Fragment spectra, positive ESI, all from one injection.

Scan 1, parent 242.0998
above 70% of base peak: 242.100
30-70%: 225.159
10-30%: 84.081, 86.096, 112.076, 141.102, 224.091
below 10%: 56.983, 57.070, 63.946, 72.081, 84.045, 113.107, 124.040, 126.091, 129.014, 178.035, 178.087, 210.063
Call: Best ion formula, uncertain: C9H17NNaO5+. This ion alone may not settle the call. Eluted at 2.3 min.

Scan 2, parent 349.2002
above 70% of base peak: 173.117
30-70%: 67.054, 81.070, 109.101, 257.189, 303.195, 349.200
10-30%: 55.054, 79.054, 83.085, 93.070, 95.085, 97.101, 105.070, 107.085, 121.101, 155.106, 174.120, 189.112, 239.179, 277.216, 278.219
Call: Best ion formula, uncertain: C18H30NaO5+. Eluted at 5.6 min.
Peak formulas, by exact mass: 55.054 C4H7+ | 67.054 C5H7+ | 79.054 C6H7+ | 81.070 C6H9+ | 83.085 C6H11+ | 93.070 C7H9+ | 95.085 C7H11+ | 97.101 C7H13+ | 105.070 C8H9+ | 107.085 C8H11+ | 109.101 C8H13+ | 121.101 C9H13+ | 155.106 C9H15O2+ | 173.117 C9H17O3+ | 189.112 C9H17O4+ | 257.189 C18H25O+ (H5NaO4 lost) | 349.200 precursor

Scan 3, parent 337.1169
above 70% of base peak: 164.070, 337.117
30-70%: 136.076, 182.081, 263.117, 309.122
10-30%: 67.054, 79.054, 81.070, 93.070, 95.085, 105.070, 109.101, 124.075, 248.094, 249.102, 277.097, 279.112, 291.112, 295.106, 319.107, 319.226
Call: Precursor loses H2O to 319.107, CO to 309.122, C2H2O to 295.106, C2H2O3 to 263.117. Ranked ion formulas (unconfirmed): C19H17N2O4+ (score 0.65, explains 96%); C11H21N4O6S+ (score 0.11, explains 96%). The first would be C19H16N2O4 as [M+H]+. Assuming C19H17N2O4+: peaks explained: 319.107 C19H15N2O3+, 309.122 C18H17N2O3+, 295.106 C17H15N2O3+, 291.112 C18H15N2O2+, 279.112 C17H15N2O2+, 277.097 C17H13N2O2+, 263.117 C17H15N2O+, 249.102 C16H13N2O+, 182.081 C9H12NO3+, 164.070 C9H10NO2+, 136.076 C8H10NO+, 124.075 C7H10NO+, 105.070 C8H9+, 95.085 C7H11+, 93.070 C7H9+, 81.070 C6H9+, 79.054 C6H7+, 67.054 C5H7+. Eluted at 4.6 min.

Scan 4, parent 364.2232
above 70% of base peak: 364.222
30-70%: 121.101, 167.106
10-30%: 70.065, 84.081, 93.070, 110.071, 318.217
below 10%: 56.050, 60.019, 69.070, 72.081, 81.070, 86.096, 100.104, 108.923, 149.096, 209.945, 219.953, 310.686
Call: Best ion formula, uncertain: C19H30N3O4+. Eluted at 3.0 min.
Peak formulas, by exact mass: 56.050 C3H6N+ | 69.070 C5H9+ | 70.065 C4H8N+ | 72.081 C4H10N+ | 81.070 C6H9+ | 84.081 C5H10N+ | 86.096 C5H12N+ | 93.070 C7H9+ | 110.071 C5H8N3+ | 121.101 C9H13+ | 149.096 C10H13O+ | 167.106 C10H15O2+ | 318.217 C18H28N3O2+ (CH2O2 lost) | 364.222 precursor

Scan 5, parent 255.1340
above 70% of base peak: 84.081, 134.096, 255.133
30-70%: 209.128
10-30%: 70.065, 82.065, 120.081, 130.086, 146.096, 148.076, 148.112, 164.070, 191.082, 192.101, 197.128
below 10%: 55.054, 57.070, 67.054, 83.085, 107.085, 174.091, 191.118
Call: Best ion formula, uncertain: C12H19N2O4+. Class: Carboxylic acids and derivatives. Eluted at 3.1 min.
Peak formulas, by exact mass: 55.054 C4H7+ | 57.070 C4H9+ | 67.054 C5H7+ | 70.065 C4H8N+ | 82.065 C5H8N+ | 83.085 C6H11+ | 84.081 C5H10N+ | 107.085 C8H11+ | 120.081 C8H10N+ | 130.086 C6H12NO2+ | 134.096 C9H12N+ | 146.096 C10H12N+ | 148.076 C9H10NO+ | 148.112 C10H14N+ | 164.070 C9H10NO2+ (C3H9NO2 lost) | 174.091 C11H12NO+ (CH7NO3 lost) | 191.082 C10H11N2O2+ (C2H8O2 lost) | 191.118 C11H15N2O+ (CH2O2 + H2O lost) | 192.101 C11H14NO2+ (CH5NO2 lost) | 197.128 C10H17N2O2+ (C2H2O2 lost) | 209.128 C11H17N2O2+ (CH2O2 lost) | 255.133 precursor

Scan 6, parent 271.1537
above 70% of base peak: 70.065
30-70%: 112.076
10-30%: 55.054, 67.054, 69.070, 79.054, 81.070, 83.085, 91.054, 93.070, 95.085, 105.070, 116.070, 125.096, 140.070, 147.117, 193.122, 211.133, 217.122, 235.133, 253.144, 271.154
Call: Precursor loses H2O to 253.144, 2 H2O to 235.133, 3 H2O to 217.122, C2H4O2 to 211.133. Fragments with one fitting formula: 147.117 C11H15+, 125.096 C8H13O+, 112.076 C6H10NO+, 105.070 C8H9+, 95.085 C7H11+, 93.070 C7H9+, 91.054 C7H7+, 83.085 C6H11+, 81.070 C6H9+, 79.054 C6H7+, 70.065 C4H8N+, 69.070 C5H9+, 67.054 C5H7+, 55.054 C4H7+. Eluted at 4.3 min.

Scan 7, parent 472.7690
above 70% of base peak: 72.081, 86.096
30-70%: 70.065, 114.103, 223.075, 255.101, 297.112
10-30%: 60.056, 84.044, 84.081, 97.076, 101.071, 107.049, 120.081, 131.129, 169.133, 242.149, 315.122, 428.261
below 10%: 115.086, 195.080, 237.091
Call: Fragments with one fitting formula: 169.133 C9H17N2O+, 131.129 C5H15N4+, 120.081 C8H10N+, 115.086 C5H11N2O+, 114.103 C5H12N3+, 107.049 C7H7O+, 101.071 C4H9N2O+, 97.076 C5H9N2+, 86.096 C5H12N+, 84.081 C5H10N+, 84.044 C4H6NO+, 72.081 C4H10N+, 70.065 C4H8N+. Eluted at 4.1 min.

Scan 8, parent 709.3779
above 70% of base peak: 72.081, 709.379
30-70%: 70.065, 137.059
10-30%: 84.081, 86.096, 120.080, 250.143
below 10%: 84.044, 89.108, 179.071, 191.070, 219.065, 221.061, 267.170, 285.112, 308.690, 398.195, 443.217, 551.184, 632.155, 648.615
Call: Fragments with one fitting formula: 120.080 C8H10N+, 86.096 C5H12N+, 84.081 C5H10N+, 84.044 C4H6NO+, 72.081 C4H10N+, 70.065 C4H8N+. Eluted at 4.4 min.

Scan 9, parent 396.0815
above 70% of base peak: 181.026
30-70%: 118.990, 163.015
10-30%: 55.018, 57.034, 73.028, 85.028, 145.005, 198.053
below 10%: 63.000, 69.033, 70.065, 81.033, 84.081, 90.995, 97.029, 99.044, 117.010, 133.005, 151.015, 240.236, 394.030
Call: Likely formula C12H20Cl2O9 ([M+NH4]+, ion C12H24Cl2NO9+). Class: Organooxygen compounds. Eluted at 2.2 min.
Structure candidates for C12H20Cl2O9 [M+NH4]+, most likely first: OCC1OC(CCl)(OC2OC(CO)C(Cl)C(O)C2O)C(O)C1O, p=0.17 | OCC1OC(OC2(CO)OC(CCl)C(O)C2O)C(O)C(O)C1Cl, p=0.12 | OCC1OC(OC2(CCl)OC(CO)C(O)C2O)C(Cl)C(O)C1O, p=0.09 | OCC1OC(CCl)(OC2OC(CCl)C(O)C(O)C2O)C(O)C1O, p=0.08 | OCC1OC(OC2(CCl)OC(CO)C(O)C2O)C(O)C(Cl)C1O (in silico), p=0.03 | other, p=0.51
Peak formulas, by exact mass: 55.018 C3H3O+ | 57.034 C3H5O+ | 63.000 C2H4Cl+ | 69.033 C4H5O+ | 73.028 C3H5O2+ | 81.033 C5H5O+ | 85.028 C4H5O2+ | 90.995 C3H4ClO+ | 97.029 C5H5O2+ | 99.044 C5H7O2+ | 117.010 C5H6ClO+ | 118.990 C4H4ClO2+ | 133.005 C5H6ClO2+ | 145.005 C6H6ClO2+ | 151.015 C5H8ClO3+ | 163.015 C6H8ClO3+ | 181.026 C6H10ClO4+ | 198.053 C6H13ClNO4+

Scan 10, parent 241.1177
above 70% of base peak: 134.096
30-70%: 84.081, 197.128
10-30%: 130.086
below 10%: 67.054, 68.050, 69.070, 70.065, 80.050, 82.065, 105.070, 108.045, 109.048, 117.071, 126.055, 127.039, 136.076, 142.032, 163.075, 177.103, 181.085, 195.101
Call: Likely formula C11H16N2O4 ([M+H]+, ion C11H17N2O4+). Class: Carboxylic acids and derivatives. Eluted at 3.3 min.
Structure candidates for C11H16N2O4 [M+H]+, most likely first: NC(CCCCn1cccc1C(=O)O)C(=O)O (in silico), p=0.12 | other, p=0.88
Peak formulas, by exact mass: 68.050 C4H6N+ | 69.070 C5H9+ | 80.050 C5H6N+ | 82.065 C5H8N+ | 84.081 C5H10N+ | 108.045 C6H6NO+ | 126.055 C6H8NO2+ | 127.039 C6H7O3+ | 130.086 C6H12NO2+ | 134.096 C9H12N+ | 177.103 C10H13N2O+ (CH2O2 + H2O lost) | 197.128 C10H17N2O2+ (CO2 lost)

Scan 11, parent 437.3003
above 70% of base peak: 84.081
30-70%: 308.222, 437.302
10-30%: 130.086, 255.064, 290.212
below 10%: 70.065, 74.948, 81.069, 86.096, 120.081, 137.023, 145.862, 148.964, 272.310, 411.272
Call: Ranked ion formulas (unconfirmed): C24H41N2O5+ (score 0.82, explains 65%). The first would be C24H40N2O5 as [M+H]+. Assuming C24H41N2O5+: peaks explained: 308.222 C18H30NO3+, 137.023 C7H5O3+, 130.086 C6H12NO2+, 120.081 C8H10N+, 86.096 C5H12N+, 84.081 C5H10N+, 81.069 C6H9+, 70.065 C4H8N+. Eluted at 4.3 min.

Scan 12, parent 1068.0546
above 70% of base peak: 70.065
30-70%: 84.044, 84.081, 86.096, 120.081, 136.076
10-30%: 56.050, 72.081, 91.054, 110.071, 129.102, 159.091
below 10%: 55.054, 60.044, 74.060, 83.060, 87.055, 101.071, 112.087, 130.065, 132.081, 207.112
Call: Fragments with one fitting formula: 159.091 C10H11N2+, 136.076 C8H10NO+, 130.065 C9H8N+, 129.102 C6H13N2O+, 120.081 C8H10N+, 112.087 C5H10N3+, 110.071 C5H8N3+, 101.071 C4H9N2O+, 91.054 C7H7+, 87.055 C3H7N2O+, 86.096 C5H12N+, 84.081 C5H10N+, 84.044 C4H6NO+, 83.060 C4H7N2+, 74.060 C3H8NO+, 72.081 C4H10N+, 70.065 C4H8N+, 60.044 C2H6NO+, 56.050 C3H6N+, 55.054 C4H7+. Eluted at 5.1 min.

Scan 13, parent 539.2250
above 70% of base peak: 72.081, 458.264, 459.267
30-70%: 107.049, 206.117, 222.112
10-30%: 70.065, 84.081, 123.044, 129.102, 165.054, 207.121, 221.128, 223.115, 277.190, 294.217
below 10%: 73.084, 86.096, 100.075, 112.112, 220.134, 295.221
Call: Likely formula C25H35N3O8S ([M+H]+, ion C25H36N3O8S+). What was isolated is the M+1 isotope of that ion. Eluted at 3.7 min.

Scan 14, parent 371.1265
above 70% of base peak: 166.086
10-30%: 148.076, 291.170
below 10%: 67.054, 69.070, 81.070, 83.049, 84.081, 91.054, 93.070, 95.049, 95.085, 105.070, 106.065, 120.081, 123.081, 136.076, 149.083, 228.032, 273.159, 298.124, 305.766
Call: Best ion formula, uncertain: C16H23N2O6S+. This ion alone may not settle the call. Eluted at 4.5 min.
Peak formulas, by exact mass: 106.065 C7H8N+ | 148.076 C9H10NO+ | 166.086 C9H12NO2+ | 273.159 C16H21N2O2+ (H2O4S lost) | 291.170 C16H23N2O3+ (SO3 lost)

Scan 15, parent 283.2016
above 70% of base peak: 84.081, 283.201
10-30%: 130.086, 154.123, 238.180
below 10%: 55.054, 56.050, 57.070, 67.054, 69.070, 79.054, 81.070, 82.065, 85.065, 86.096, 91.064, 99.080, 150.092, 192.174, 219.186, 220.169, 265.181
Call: Best ion formula, uncertain: C15H27N2O3+. This ion alone may not settle the call. Eluted at 4.0 min.
Peak formulas, by exact mass: 55.054 C4H7+ | 56.050 C3H6N+ | 57.070 C4H9+ | 67.054 C5H7+ | 69.070 C5H9+ | 79.054 C6H7+ | 81.070 C6H9+ | 82.065 C5H8N+ | 84.081 C5H10N+ | 85.065 C5H9O+ | 86.096 C5H12N+ | 99.080 C6H11O+ | 130.086 C6H12NO2+ | 150.092 C9H12NO+ | 154.123 C9H16NO+ | 192.174 C13H22N+ (C2H5NO3 lost) | 219.186 C14H23N2+ (CH2O2 + H2O lost) | 220.169 C14H22NO+ (CH5NO2 lost) | 238.180 C14H24NO2+ (CH3NO lost) | 283.201 precursor

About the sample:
Sample origin: Mus musculus
Acquired on: Q Exactive
Preparation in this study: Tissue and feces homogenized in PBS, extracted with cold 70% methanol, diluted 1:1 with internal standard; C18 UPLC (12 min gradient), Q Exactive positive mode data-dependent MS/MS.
Extract: 70% methanol
Material: cecum
Dataset: BAAT knockout mouse metabolome
Keywords: Mouse, bile acid, BAAT
Repository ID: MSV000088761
